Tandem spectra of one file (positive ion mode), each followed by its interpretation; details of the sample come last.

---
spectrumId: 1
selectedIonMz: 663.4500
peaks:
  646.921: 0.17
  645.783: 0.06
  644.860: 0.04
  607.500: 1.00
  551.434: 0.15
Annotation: The ion is C42H64O4P+. This scan alone may not settle the call. RT 4477 s.

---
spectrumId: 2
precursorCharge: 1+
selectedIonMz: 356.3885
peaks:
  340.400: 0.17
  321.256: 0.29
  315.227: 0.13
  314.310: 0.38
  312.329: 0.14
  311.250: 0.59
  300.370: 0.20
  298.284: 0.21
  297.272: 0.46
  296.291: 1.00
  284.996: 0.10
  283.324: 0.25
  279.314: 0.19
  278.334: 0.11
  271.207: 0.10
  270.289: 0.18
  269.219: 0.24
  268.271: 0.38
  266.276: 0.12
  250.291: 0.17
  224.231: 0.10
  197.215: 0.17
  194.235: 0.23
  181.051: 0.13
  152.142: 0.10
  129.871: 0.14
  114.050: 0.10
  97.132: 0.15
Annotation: Best ion formula, uncertain: C23H50NO+. Much of the strong signal is not assigned to this ion. RT 4486 s.

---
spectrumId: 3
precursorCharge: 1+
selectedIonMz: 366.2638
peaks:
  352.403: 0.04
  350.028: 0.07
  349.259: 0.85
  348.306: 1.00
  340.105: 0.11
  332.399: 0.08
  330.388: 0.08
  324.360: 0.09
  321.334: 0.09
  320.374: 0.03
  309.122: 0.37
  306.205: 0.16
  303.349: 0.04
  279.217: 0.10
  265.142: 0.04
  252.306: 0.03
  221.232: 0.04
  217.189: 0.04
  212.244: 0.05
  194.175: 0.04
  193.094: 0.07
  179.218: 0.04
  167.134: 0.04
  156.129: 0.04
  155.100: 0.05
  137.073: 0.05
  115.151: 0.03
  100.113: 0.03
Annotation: Best ion formula, uncertain: C21H36NO4+. RT 4495 s.

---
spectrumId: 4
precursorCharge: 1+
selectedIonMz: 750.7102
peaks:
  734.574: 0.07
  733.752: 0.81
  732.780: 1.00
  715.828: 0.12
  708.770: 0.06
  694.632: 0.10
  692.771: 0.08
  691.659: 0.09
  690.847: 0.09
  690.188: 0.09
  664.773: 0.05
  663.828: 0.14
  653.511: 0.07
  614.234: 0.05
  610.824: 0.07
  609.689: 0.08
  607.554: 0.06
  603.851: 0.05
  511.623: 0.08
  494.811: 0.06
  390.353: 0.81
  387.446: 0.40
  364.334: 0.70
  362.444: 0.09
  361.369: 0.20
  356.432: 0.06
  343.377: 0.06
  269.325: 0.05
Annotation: Best ion formula, uncertain: C51H92NO2+. RT 4501 s.

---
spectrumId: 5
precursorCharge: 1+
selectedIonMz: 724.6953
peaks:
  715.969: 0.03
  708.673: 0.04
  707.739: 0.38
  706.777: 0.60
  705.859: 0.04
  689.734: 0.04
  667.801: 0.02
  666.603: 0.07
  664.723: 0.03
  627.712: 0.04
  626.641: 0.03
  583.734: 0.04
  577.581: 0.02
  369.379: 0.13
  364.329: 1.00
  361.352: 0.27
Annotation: Best ion formula, uncertain: C49H90NO2+. This scan alone may not settle the call. RT 4504 s.

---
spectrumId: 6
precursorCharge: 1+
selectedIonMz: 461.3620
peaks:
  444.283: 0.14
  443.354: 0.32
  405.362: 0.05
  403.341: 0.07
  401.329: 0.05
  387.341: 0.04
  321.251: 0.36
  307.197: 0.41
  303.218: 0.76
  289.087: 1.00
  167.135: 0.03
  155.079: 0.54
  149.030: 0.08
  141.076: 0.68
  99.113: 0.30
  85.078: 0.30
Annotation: Neutral losses: H2O to 443.354. Fragments with one fitting formula: 141.076 C5H9N4O+. RT 4514 s.

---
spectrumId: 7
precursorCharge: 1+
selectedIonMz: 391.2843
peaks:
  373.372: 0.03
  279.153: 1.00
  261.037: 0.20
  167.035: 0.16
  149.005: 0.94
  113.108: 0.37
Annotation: Ion C24H39O4+, likely [M+H]+ of C24H38O4; structure open. Much of the strong signal is not assigned to this ion. RT 4529 s.

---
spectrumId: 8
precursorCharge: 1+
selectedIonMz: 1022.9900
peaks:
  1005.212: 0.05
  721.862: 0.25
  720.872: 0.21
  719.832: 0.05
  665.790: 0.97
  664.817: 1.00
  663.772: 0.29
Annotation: Best ion formula, uncertain: C65H130NO6+. The selected precursor is its M+2 isotope peak. RT 4535 s.

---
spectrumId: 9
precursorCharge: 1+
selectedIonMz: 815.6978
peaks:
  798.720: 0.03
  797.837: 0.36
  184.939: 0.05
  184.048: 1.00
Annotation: Best ion formula, uncertain: C47H96N2O6P+. RT 4545 s.

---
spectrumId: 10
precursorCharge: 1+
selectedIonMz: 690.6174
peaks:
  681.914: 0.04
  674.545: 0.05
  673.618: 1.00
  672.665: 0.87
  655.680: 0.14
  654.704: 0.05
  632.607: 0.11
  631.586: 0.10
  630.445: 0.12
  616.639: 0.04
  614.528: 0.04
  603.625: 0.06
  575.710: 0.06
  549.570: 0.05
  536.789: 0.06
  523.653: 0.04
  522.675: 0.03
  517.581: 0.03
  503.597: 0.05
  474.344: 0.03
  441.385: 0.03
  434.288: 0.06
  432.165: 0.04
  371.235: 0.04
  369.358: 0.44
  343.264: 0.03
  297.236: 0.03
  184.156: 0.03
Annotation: Best ion formula, uncertain: C47H80NO2+. Estimated probability 0.74. RT 4585 s.
Annotated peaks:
  631.586 C45H75O+
  673.618 C47H79NO+•

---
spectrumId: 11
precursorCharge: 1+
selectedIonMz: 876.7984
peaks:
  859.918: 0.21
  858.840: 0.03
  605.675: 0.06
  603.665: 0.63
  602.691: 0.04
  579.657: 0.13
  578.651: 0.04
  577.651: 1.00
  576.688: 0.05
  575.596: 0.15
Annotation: The ion is C55H106NO6+. This scan alone may not settle the call. Estimated probability 0.98. RT 4597 s.

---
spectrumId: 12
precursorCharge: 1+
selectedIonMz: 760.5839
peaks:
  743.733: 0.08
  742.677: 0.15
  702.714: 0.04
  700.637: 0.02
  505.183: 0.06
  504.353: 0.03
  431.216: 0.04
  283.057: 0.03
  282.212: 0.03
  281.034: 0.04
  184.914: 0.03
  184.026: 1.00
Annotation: The ion is C42H83NO8P+. RT 4601 s.

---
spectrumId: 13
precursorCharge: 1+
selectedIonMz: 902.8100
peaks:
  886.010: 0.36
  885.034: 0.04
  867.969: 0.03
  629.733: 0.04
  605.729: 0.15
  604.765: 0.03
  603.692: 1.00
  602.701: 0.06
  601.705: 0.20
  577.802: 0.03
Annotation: The ion is C57H108NO6+. This scan alone may not settle the call. RT 4615 s.

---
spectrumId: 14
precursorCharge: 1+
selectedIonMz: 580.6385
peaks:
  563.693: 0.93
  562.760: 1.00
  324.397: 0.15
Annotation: Best ion formula, uncertain: C39H82NO+. RT 4626 s.

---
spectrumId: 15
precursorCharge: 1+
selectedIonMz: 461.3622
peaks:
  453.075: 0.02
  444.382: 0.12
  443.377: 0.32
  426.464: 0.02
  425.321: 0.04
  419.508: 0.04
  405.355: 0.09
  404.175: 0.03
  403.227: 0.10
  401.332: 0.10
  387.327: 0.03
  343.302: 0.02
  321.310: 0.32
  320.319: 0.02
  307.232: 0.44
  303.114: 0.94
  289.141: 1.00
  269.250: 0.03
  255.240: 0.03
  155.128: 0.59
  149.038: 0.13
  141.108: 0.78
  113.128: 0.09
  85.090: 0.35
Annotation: Best ion formula, uncertain: C29H49O4+. This scan alone may not settle the call. Much of the strong signal is not assigned to this ion. RT 4636 s.

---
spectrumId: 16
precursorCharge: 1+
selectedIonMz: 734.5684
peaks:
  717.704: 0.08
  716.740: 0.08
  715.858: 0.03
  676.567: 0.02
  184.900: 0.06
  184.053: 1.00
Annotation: Ranked ion formulas (unconfirmed): C40H81NO8P+ 0.28. RT 4650 s.

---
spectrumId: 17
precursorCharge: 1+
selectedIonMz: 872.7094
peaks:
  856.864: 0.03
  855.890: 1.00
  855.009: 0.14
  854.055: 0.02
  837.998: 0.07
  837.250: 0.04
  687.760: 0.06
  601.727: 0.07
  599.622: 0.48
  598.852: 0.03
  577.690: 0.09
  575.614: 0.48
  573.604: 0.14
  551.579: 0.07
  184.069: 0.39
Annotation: Best ion formula, uncertain: C50H99NO8P+. RT 4651 s.

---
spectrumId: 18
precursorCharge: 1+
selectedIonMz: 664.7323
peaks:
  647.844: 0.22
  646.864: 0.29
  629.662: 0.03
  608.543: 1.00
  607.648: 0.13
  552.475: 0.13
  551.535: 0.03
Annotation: Likely inorganic or metal-containing ion. Estimated probability 0.80. RT 4668 s.

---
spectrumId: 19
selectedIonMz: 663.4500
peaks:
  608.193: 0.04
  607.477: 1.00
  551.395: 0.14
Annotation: The ion is C42H64O4P+. This scan alone may not settle the call. RT 4669 s.

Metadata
Source: Mus musculus; MERS coronavirus
MS platform: LTQ Orbitrap Velos
Preparation in this study: MPLEx chloroform/methanol extraction of lung homogenate; lipid (organic) phase analysed by LC-MS/MS on an LTQ Orbitrap Velos, positive mode, HSS T3 column.
Study design: Lipidomics of lungs from hDPP4 transgenic mice infected with mouse-adapted icMERS-CoV at two doses, compared with mock-infected controls, sampled on days 2, 4 and 7. The study is part of a multi-omics compendium of host responses to viral infection.
This injection: material: lung; method: lipidomics LC-MS/MS positive mode, LTQ Orbitrap Velos, HSS T3; dose: 5x10^6 pfu; treatment: icMERS-CoV MA1 infection, 5x10^6 pfu; strain: C57BL/6J-hDPP4; time: day 7
Data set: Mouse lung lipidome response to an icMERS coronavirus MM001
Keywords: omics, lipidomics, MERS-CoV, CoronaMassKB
